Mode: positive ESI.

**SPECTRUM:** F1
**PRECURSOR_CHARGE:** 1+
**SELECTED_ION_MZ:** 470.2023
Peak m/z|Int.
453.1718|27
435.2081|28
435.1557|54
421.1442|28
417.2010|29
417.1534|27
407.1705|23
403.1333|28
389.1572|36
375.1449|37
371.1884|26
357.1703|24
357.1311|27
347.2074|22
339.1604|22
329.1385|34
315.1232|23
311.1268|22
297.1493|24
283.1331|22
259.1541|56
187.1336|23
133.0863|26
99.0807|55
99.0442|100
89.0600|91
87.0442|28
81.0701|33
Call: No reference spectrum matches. No confident formula. Fragments with one fitting formula: 133.0863 C6H13O3+, 99.0807 C6H11O+, 99.0442 C5H7O2+, 89.0600 C4H9O2+, 87.0442 C4H7O2+, 81.0701 C6H9+. Often a marker: 133.0863 (polyethylene glycol unit), 89.0600 (polyethylene glycol unit); isomers are possible. Eluted at 377 s.

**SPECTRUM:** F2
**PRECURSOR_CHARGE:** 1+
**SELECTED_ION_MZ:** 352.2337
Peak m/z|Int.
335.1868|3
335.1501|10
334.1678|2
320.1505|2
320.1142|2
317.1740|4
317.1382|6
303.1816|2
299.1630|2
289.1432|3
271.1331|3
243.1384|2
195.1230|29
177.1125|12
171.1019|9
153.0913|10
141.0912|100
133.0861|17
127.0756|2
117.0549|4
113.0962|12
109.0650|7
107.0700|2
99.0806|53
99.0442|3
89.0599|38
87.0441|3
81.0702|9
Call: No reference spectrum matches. No confident formula. Fragments with one fitting formula: 141.0912 C8H13O2+, 133.0861 C6H13O3+, 113.0962 C7H13O+, 109.0650 C7H9O+, 99.0806 C6H11O+, 89.0599 C4H9O2+, 81.0702 C6H9+. Often a marker: 133.0861 (polyethylene glycol unit), 89.0599 (polyethylene glycol unit); isomers are possible. Eluted at 379 s.

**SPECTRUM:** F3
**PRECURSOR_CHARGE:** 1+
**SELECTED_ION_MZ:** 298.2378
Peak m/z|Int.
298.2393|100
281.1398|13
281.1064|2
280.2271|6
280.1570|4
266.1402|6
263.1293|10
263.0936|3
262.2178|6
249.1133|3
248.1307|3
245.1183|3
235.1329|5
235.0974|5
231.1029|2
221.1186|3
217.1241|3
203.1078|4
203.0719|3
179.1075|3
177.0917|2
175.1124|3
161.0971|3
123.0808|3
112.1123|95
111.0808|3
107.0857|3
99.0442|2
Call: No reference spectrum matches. No confident formula. Fragments with one fitting formula: 112.1123 C7H14N+. Eluted at 364 s.

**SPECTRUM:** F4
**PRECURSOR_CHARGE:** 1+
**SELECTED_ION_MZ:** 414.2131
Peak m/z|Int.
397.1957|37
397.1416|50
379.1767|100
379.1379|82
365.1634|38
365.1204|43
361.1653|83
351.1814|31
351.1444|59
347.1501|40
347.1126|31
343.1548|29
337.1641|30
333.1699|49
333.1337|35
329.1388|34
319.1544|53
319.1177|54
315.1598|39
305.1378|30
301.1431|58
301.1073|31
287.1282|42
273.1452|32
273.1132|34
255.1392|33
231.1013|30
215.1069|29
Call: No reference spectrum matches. No confident formula. Eluted at 362 s.

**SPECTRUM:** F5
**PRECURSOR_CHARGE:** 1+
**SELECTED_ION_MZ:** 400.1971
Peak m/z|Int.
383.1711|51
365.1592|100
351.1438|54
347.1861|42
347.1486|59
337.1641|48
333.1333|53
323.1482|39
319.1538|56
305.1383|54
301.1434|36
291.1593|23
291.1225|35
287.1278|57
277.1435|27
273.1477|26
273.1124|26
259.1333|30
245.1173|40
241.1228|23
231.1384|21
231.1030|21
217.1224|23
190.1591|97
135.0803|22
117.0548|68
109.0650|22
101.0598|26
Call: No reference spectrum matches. No confident formula. Fragments with one fitting formula: 135.0803 C9H11O+, 117.0548 C5H9O3+, 109.0650 C7H9O+, 101.0598 C5H9O2+. Eluted at 377 s.

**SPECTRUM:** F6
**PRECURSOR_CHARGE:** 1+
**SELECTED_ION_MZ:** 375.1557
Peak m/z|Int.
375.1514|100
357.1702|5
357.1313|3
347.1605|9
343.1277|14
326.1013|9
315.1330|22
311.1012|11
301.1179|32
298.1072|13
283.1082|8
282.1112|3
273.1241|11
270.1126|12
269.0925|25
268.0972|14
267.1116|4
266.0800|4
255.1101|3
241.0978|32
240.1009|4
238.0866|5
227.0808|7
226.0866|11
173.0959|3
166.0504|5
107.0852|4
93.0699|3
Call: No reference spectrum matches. No confident formula. Fragments with one fitting formula: 107.0852 C8H11+, 93.0699 C7H9+. Eluted at 374 s.

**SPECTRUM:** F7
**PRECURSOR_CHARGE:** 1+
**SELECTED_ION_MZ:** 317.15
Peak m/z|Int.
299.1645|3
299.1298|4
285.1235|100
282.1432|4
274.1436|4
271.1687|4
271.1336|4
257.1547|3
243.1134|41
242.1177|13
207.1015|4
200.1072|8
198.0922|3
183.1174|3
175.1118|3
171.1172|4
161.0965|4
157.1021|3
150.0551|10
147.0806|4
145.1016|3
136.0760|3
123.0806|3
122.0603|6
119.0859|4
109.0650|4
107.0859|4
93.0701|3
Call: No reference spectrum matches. No confident formula. Fragments with one fitting formula: 122.0603 C7H8NO+. Eluted at 377 s.

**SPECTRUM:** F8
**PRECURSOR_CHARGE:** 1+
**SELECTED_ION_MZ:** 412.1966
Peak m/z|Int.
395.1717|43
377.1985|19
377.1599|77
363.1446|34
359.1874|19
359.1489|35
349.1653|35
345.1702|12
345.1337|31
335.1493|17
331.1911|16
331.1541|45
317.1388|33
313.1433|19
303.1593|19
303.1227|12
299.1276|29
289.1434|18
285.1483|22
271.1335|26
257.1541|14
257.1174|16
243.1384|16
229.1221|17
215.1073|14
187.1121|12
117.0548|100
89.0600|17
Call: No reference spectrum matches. No confident formula. Fragments with one fitting formula: 117.0548 C5H9O3+, 89.0600 C4H9O2+. Often a marker: 89.0600 (polyethylene glycol unit); isomers are possible. Eluted at 382 s.

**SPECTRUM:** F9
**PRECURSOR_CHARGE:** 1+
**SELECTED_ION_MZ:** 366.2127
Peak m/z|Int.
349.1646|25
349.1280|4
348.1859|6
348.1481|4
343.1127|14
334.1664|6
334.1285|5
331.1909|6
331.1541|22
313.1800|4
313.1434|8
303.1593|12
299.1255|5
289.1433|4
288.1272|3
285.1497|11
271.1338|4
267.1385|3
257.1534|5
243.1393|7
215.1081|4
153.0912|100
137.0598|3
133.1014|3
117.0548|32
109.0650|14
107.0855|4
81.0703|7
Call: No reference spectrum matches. No confident formula. Fragments with one fitting formula: 117.0548 C5H9O3+, 109.0650 C7H9O+, 81.0703 C6H9+. Eluted at 381 s.

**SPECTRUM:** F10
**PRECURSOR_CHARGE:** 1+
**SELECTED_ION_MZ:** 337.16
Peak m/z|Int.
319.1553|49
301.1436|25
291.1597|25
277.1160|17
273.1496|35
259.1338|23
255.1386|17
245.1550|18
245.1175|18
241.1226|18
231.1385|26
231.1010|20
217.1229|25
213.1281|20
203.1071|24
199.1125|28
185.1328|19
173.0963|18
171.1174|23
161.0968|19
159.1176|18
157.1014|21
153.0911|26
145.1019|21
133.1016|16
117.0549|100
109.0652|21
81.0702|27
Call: Probably not a sample metabolite as such: calcium adduct ion, CaC13H31NO4S+. Eluted at 366 s.

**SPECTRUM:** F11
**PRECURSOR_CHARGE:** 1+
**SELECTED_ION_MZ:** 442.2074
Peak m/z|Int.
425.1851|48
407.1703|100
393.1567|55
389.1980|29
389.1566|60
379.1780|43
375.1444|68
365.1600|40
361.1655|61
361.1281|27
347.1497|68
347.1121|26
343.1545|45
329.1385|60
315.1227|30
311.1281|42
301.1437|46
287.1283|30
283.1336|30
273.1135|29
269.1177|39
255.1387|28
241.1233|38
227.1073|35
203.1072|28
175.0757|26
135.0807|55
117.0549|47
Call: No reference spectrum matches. No confident formula. Fragments with one fitting formula: 135.0807 C9H11O+, 117.0549 C5H9O3+. Eluted at 382 s.

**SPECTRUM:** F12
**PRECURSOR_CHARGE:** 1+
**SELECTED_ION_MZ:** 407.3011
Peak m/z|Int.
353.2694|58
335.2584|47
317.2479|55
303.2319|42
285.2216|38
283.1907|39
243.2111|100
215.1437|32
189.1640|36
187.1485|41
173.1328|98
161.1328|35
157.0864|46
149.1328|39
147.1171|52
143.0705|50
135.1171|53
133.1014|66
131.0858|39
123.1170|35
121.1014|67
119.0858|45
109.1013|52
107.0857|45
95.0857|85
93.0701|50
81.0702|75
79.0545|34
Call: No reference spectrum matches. No confident formula. Fragments with one fitting formula: 173.1328 C13H17+, 161.1328 C12H17+, 157.0864 C8H13O3+, 149.1328 C11H17+, 147.1171 C11H15+, 143.0705 C7H11O3+, 135.1171 C10H15+, 133.1014 C10H13+, 131.0858 C10H11+, 123.1170 C9H15+, 121.1014 C9H13+, 119.0858 C9H11+, 109.1013 C8H13+, 107.0857 C8H11+, 95.0857 C7H11+, 93.0701 C7H9+, 81.0702 C6H9+, 79.0545 C6H7+. Eluted at 366 s.

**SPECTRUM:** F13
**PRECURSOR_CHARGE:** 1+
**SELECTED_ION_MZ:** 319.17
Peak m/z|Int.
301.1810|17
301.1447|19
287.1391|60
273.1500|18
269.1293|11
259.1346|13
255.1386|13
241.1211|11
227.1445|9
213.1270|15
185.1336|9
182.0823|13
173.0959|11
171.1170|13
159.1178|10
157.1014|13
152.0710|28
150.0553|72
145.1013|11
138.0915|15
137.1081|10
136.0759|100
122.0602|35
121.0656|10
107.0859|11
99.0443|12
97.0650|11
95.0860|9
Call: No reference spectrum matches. No confident formula. Fragments with one fitting formula: 171.1170 C13H15+, 157.1014 C12H13+, 145.1013 C11H13+, 138.0915 C8H12NO+, 137.1081 C8H13N2+, 121.0656 C8H9O+, 107.0859 C8H11+, 99.0443 C5H7O2+, 97.0650 C6H9O+, 95.0860 C7H11+. Eluted at 372 s.

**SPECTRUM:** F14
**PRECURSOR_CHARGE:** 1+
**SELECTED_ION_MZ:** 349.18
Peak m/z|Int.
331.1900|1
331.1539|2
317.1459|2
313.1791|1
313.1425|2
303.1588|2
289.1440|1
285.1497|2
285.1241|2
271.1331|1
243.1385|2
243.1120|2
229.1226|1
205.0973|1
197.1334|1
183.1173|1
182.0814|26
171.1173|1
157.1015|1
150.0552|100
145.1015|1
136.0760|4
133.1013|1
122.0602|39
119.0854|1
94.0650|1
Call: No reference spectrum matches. No confident formula. Fragments with one fitting formula: 122.0602 C7H8NO+. Eluted at 369 s.

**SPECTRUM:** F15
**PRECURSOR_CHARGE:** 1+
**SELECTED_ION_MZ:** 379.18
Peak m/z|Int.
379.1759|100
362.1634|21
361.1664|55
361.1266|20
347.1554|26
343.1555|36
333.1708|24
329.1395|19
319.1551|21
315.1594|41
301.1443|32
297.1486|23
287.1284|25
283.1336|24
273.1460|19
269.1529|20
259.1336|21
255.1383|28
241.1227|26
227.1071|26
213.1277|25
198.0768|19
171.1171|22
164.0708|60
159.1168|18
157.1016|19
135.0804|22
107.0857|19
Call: Probably not a sample metabolite as such: calcium adduct ion, CaC16H34NO4Cl+. Eluted at 369 s.

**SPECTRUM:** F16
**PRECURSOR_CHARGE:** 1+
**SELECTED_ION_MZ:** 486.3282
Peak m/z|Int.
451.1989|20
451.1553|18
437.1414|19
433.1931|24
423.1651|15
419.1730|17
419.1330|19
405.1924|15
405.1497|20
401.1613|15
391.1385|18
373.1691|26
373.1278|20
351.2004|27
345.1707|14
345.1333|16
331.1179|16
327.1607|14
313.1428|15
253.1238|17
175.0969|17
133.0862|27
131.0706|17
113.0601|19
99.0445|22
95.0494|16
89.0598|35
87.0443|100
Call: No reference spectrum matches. No confident formula. Fragments with one fitting formula: 133.0862 C6H13O3+, 131.0706 C6H11O3+, 113.0601 C6H9O2+, 99.0445 C5H7O2+, 95.0494 C6H7O+, 89.0598 C4H9O2+, 87.0443 C4H7O2+. Often a marker: 133.0862 (polyethylene glycol unit), 89.0598 (polyethylene glycol unit); isomers are possible. Eluted at 366 s.

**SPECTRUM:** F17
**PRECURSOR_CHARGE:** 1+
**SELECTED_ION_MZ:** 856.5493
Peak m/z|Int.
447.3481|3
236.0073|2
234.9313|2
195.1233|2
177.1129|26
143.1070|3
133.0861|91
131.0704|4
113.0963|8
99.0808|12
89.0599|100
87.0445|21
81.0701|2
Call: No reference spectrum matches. No confident formula. Fragments with one fitting formula: 133.0861 C6H13O3+, 113.0963 C7H13O+, 99.0808 C6H11O+, 89.0599 C4H9O2+, 87.0445 C4H7O2+. Often a marker: 133.0861 (polyethylene glycol unit), 89.0599 (polyethylene glycol unit); isomers are possible. Eluted at 363 s.

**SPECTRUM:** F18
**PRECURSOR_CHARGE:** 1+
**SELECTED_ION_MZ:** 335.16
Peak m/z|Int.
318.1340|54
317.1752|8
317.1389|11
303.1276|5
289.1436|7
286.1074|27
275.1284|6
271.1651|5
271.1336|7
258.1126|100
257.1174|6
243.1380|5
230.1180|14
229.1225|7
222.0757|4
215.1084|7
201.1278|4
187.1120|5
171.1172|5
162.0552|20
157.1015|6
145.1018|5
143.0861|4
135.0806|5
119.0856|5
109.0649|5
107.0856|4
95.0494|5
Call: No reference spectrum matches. No confident formula. Fragments with one fitting formula: 157.1015 C12H13+, 145.1018 C11H13+, 119.0856 C9H11+. Eluted at 370 s.

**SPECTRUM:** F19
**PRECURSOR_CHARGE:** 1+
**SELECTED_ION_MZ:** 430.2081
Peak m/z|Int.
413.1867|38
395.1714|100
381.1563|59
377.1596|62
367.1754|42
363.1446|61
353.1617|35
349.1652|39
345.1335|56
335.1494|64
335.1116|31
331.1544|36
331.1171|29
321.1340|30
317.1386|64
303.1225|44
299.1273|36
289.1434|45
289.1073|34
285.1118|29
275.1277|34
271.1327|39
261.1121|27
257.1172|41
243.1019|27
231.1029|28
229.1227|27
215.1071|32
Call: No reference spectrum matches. No confident formula. Eluted at 378 s.

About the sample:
Source given for the study: environmental samples
Instrument: Q Exactive
Extract: solid-phase extraction (PPL)
Setting: coral reef, Moorea
Material: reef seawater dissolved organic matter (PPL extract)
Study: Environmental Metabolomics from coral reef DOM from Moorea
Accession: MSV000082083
